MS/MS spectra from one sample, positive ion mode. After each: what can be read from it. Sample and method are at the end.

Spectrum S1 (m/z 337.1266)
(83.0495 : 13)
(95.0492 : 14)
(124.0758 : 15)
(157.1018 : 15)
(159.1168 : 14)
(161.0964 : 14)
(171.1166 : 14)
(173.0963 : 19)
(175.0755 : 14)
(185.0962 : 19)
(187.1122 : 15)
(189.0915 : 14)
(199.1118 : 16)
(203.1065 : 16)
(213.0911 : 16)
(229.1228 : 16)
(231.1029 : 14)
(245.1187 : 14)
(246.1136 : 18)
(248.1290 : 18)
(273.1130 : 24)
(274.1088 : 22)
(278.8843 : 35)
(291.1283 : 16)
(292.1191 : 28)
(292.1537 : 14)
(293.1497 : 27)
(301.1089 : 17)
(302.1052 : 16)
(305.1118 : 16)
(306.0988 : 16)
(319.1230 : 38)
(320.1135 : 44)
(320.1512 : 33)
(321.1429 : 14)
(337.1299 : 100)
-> Reads as metal adduct ion. It comes off at 3.8 min.

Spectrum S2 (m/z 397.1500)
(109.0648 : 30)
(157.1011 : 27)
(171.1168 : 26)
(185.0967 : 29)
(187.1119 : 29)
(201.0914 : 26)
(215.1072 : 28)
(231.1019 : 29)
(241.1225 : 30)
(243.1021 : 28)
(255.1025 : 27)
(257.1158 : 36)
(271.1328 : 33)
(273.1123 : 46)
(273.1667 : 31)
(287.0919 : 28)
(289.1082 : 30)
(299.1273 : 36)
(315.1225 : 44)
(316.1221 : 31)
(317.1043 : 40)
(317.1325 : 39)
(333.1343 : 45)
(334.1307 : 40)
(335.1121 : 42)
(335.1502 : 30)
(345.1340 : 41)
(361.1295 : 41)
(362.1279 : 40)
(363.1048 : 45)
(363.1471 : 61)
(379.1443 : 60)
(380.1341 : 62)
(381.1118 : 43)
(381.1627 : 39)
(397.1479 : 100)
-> Reads as metal adduct ion. It comes off at 3.8 min.

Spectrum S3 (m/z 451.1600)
(107.0859 : 7) = C8H11+
(121.0648 : 7) = C8H9O+
(135.0807 : 7) = C9H11O+
(159.0805 : 8) = C11H11O+
(173.0960 : 7) = C12H13O+
(175.0757 : 9) = C11H11O2+
(185.0968 : 9) = C13H13O+
(199.1122 : 8) = C14H15O+
(211.1125 : 9) = C15H15O+
(241.1208 : 7) = C16H17O2+
(267.1014 : 7) = C17H15O3+
(279.1013 : 8)
(283.1325 : 7) = C18H19O3+
(309.1107 : 8) = C19H17O4+
(327.1238 : 9) = C19H19O5+
(341.1389 : 9) = C20H21O5+
(355.1203 : 7)
(369.1338 : 7) = C21H21O6+ loss of CH6O4
(370.1306 : 7)
(371.1118 : 8) = C20H19O7+ loss of C2H8O3
(375.1079 : 7) = C19H19O8+ loss of C3H8O2
(387.1471 : 9)
(388.1444 : 8)
(389.1232 : 8) = C20H21O8+ loss of C2H6O2
(389.1656 : 7)
(406.1534 : 9)
(415.1422 : 7)
(416.1378 : 8)
(417.1148 : 19)
(417.1622 : 7)
(419.1411 : 7)
(433.1558 : 25)
(434.1490 : 24)
(435.1285 : 9) = C21H23O10+ loss of CH4
(447.3481 : 27)
(451.1631 : 100) = C22H27O10+ (precursor)
-> Tentative composition C22H27O10+. It comes off at 3.9 min.

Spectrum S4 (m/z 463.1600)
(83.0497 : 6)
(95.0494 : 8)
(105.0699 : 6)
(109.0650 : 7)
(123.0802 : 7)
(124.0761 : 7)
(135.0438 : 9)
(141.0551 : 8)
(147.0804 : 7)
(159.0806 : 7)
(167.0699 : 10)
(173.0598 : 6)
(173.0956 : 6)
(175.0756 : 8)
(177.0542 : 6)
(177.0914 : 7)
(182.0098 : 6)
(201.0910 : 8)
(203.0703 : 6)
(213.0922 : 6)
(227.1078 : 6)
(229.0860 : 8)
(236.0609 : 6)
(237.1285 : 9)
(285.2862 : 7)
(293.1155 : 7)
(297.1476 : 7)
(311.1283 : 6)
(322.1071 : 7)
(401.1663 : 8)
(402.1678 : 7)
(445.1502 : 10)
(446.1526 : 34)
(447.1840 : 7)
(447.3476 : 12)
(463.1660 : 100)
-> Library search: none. No confident formula. Precursor loses H2O to 445.1502. Small ions: 141.0551 C7H9O3+, 124.0761 C7H10NO+, 105.0699 C8H9+, 83.0497 C5H7O+. It comes off at 3.9 min.

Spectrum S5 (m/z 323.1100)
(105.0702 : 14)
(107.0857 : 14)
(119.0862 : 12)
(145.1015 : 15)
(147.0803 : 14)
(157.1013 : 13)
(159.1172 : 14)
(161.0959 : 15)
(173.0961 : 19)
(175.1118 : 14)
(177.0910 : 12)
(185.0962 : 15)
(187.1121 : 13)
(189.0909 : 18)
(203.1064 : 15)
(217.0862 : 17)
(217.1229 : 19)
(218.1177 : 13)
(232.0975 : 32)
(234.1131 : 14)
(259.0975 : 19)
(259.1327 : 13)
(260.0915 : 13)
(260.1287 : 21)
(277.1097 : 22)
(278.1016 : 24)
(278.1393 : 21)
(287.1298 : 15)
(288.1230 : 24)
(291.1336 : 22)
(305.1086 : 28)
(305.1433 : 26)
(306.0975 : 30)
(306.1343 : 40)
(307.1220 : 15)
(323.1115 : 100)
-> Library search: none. No confident formula. Small ions: 159.1172 C12H15+, 157.1013 C12H13+, 145.1015 C11H13+, 119.0862 C9H11+, 107.0857 C8H11+, 105.0702 C8H9+. It comes off at 3.9 min.

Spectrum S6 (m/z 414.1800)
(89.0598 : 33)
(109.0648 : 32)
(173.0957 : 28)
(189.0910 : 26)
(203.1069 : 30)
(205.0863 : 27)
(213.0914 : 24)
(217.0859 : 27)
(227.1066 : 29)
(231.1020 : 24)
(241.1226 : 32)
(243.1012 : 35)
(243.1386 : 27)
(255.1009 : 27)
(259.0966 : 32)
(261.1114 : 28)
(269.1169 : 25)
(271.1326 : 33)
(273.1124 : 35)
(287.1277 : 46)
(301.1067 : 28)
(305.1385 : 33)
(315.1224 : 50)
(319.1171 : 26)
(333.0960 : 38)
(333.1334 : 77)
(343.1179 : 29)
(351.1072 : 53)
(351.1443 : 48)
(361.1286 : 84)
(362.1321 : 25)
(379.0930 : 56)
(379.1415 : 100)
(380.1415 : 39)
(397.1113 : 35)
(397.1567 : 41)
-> Reads as metal adduct ion. It comes off at 3.9 min.

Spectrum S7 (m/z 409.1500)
(93.0700 : 13) = C7H9+
(173.0962 : 15) = C12H13O+
(183.1170 : 15) = C14H15+
(201.0905 : 14) = C13H13O2+
(211.1120 : 14) = C15H15O+
(215.1068 : 15) = C14H15O2+
(227.1071 : 14) = C15H15O2+
(239.1069 : 14) = C16H15O2+
(253.1214 : 14) = C17H17O2+
(255.1377 : 16) = C17H19O2+
(257.1164 : 14) = C16H17O3+
(271.0949 : 14) = C16H15O4+
(271.1328 : 16) = C17H19O3+
(285.1118 : 19) = C17H17O4+
(299.1266 : 15) = C18H19O4+
(311.1270 : 17) = C19H19O4+ loss of CH6O5
(327.1234 : 21) = C19H19O5+ loss of CH6O4
(329.1011 : 15) = C18H17O6+ loss of C2H8O3
(329.1400 : 18) = C19H21O5+ loss of CH4O4
(331.1182 : 15) = C18H19O6+ loss of C2H6O3
(345.0967 : 13) = C18H17O7+ loss of C2H8O2
(345.1346 : 25) = C19H21O6+ loss of CH2O2 + H2O
(346.1344 : 18)
(347.1138 : 13) = C18H19O7+ loss of C2H6O2
(347.1502 : 19) = C19H23O6+ loss of CH2O3
(363.1479 : 15)
(364.1424 : 18)
(373.1295 : 16) = C20H21O7+ loss of 2 H2O
(374.1282 : 21)
(375.1065 : 14) = C19H19O8+ loss of CH6O
(375.1466 : 24)
(391.1452 : 33)
(392.1334 : 40)
(393.1178 : 18) = C19H21O9+ loss of CH4
(393.1629 : 25)
(409.1508 : 100) = C20H25O9+ (precursor)
-> Ion formula C20H25O9+; adduct and structure open. A better scan would help confirm this. It comes off at 3.9 min.

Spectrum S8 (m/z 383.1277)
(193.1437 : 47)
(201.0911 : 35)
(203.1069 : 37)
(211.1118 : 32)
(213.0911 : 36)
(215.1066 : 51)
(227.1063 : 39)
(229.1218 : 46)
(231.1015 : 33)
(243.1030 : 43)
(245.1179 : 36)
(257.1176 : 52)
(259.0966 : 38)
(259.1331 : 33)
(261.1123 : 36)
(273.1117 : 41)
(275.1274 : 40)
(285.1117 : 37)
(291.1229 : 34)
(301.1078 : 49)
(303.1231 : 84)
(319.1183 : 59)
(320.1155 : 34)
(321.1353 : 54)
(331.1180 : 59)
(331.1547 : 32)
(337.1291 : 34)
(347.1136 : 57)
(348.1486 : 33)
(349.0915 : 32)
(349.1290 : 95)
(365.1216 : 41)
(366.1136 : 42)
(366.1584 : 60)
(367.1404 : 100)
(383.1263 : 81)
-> Reads as calcium adduct ion (CaC16H27N2O4S+). It comes off at 3.9 min.

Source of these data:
Source given for the study: environmental samples
Mass spectrometer: Q Exactive
Preparation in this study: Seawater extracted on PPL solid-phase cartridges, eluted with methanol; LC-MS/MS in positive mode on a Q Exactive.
Material: seawater dissolved organic matter
Method: positive mode
Extract: PPL solid-phase extraction
Title: Marine DOM Hawaii K-Bay Survey
